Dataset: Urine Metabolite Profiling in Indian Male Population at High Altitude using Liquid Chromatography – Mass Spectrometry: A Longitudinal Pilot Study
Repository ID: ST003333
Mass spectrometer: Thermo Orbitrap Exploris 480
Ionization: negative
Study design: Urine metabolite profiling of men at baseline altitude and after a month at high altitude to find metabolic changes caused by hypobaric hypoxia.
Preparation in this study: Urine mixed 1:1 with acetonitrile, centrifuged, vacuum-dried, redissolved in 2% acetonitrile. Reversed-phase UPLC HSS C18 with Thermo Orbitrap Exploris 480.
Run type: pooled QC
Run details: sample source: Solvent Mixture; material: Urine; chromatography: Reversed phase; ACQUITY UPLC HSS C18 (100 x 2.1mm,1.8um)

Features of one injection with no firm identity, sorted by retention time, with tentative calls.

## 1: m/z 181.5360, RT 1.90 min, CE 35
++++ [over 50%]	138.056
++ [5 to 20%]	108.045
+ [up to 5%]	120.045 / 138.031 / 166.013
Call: Formula: undetermined. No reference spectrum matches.

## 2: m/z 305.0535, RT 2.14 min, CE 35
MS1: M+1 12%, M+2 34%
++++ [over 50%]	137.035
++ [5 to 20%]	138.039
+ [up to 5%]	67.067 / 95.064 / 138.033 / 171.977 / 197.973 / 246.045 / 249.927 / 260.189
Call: Formula candidates: C11H14ClN2O6-, score 0.58; C10H14N2O7P-, score 0.32. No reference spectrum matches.

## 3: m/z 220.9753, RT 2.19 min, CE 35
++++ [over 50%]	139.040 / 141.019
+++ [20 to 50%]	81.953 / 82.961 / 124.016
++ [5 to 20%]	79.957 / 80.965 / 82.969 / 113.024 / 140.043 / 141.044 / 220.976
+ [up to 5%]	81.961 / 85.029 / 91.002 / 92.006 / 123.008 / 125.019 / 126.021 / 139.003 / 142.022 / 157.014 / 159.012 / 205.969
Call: Ion C6H5O7S-, likely [M-H]- of C6H6O7S; structure open. Much of the strong signal is not assigned to this ion. The spectrum may be mixed.

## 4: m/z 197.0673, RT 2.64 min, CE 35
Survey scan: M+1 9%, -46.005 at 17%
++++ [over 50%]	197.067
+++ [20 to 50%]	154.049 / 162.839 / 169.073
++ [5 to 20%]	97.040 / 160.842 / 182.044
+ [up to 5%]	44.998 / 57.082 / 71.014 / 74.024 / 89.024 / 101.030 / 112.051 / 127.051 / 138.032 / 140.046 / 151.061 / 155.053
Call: The ion is C7H9N4O3-.
Assigned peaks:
  197.067 = precursor
  182.044 = C6H6N4O3-•
  169.073 = C6H9N4O2- (CO lost)
  154.049 = C5H6N4O2-•
  140.046 = C5H6N3O2- (C2H3NO lost)
  112.051 = C4H6N3O- (C3H3NO2 lost)
  97.040 = C4H5N2O-

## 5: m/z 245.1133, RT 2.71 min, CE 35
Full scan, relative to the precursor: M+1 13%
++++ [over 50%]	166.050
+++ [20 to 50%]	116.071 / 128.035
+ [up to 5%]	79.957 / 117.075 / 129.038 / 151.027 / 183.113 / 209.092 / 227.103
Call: The ion is C10H17N2O5-. This scan alone may not settle the call.
Assigned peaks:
  183.113 = C9H15N2O2- (CH2O3 lost)
  166.050 = C8H8NO3- (C2H9NO2 lost)
  128.035 = C5H6NO3-
  116.071 = C5H10NO2-

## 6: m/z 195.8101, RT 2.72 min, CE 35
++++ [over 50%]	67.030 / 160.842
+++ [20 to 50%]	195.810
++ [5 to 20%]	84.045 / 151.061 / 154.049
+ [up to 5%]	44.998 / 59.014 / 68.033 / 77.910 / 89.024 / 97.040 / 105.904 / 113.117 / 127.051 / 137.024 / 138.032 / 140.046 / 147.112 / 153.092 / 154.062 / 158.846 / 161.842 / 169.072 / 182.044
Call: Reads as inorganic or metal-containing ion. This scan alone may not settle the call.

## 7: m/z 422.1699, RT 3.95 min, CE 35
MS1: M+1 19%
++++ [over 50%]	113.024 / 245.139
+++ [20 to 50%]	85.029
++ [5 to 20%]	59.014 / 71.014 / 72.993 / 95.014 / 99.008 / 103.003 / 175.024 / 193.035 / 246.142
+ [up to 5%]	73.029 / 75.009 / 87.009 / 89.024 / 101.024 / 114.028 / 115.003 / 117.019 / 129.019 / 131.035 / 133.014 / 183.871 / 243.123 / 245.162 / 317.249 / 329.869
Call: Fragments with one fitting formula: 113.024 C5H5O3-, 103.003 C3H3O4-, 99.008 C4H3O3-, 95.014 C5H3O2-, 85.029 C4H5O2-, 72.993 C2HO3-, 71.014 C3H3O2-, 59.014 C2H3O2-. Often a marker: 113.024 (hexuronic acid or hexose fragment); isomers are possible. Formula: undetermined. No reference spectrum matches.

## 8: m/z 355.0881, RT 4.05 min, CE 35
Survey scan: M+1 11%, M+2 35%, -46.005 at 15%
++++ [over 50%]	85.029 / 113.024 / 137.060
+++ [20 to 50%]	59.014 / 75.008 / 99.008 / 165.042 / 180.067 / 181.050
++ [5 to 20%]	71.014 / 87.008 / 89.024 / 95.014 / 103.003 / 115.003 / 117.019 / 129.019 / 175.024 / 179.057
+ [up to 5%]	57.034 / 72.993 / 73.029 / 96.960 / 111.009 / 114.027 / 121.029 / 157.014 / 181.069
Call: Formula candidates: C13H15N4O8-, score 0.77. Under C13H15N4O8-: peaks explained: 181.050 C9H9O4-, 180.067 C9H10NO3-, 179.057 C7H7N4O2-, 175.024 C6H7O6-, 137.060 C8H9O2-, 129.019 C5H5O4-, 117.019 C4H5O4-, 115.003 C4H3O4-, 113.024 C5H5O3-, 103.003 C3H3O4-, 99.008 C4H3O3-, 95.014 C5H3O2-, 89.024 C3H5O3-, 87.008 C3H3O3-, 85.029 C4H5O2-, 75.008 C2H3O3-, 72.993 C2HO3-, 71.014 C3H3O2-, 59.014 C2H3O2-. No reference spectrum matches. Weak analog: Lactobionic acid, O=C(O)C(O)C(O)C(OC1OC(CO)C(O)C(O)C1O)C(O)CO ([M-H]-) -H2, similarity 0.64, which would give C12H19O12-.

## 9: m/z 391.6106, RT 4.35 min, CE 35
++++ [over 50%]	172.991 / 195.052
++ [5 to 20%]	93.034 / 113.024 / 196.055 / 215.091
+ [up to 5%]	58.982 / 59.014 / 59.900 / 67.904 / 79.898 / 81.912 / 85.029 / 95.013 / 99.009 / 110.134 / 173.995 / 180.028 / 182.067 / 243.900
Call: Fragments with one fitting formula: 113.024 C5H5O3-, 93.034 C6H5O-. Formula: undetermined. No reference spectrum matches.

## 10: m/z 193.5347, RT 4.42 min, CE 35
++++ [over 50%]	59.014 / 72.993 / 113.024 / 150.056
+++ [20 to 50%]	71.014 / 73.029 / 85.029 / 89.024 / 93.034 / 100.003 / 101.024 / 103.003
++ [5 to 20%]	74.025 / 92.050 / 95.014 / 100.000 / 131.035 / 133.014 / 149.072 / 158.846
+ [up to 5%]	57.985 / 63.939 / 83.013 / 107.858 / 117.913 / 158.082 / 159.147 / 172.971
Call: Formula: undetermined. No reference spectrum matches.

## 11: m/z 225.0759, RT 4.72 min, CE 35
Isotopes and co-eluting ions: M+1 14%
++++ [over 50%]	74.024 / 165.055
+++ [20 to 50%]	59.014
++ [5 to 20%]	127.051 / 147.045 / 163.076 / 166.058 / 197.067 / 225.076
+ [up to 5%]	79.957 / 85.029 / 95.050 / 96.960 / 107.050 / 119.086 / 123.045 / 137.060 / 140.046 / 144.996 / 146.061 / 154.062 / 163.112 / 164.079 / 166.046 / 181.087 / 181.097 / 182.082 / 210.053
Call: The ion is C11H13O5-.
Assigned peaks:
  225.076 = precursor
  165.055 = C9H9O3- (C2H4O2 lost)
  163.076 = C10H11O2- (CH2O3 lost)
  147.045 = C9H7O2- (C2H6O3 lost)
  59.014 = C2H3O2-

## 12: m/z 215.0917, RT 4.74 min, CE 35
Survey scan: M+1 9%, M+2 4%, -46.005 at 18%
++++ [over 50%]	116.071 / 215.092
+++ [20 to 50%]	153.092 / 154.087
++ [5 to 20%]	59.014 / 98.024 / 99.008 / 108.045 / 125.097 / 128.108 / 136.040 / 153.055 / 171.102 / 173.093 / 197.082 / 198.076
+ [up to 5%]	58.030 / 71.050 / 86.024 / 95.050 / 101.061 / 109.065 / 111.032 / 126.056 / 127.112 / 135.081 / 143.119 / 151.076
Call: Ion formula probably C10H15O5-. Much of the strong signal is not assigned to this ion.

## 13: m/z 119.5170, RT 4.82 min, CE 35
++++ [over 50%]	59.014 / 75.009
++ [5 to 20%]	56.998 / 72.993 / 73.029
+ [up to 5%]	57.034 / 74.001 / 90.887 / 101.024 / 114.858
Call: Formula: undetermined. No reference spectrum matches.

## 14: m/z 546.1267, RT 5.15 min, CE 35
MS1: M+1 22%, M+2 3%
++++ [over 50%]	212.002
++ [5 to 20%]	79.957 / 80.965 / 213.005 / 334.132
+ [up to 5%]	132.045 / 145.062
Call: Formula candidates: C32H21FN3O3S-, score 0.42. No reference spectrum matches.

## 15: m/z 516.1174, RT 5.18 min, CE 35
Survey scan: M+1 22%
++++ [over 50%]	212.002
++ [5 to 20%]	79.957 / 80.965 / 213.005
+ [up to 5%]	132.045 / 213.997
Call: Formula candidates: C18H27FNO13S-, score 0.61; C28H20F2N3O3S-, score 0.32. Under C18H27FNO13S-: main product ions: 212.002 C8H6NO4S-, 80.965 HO3S-. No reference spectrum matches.
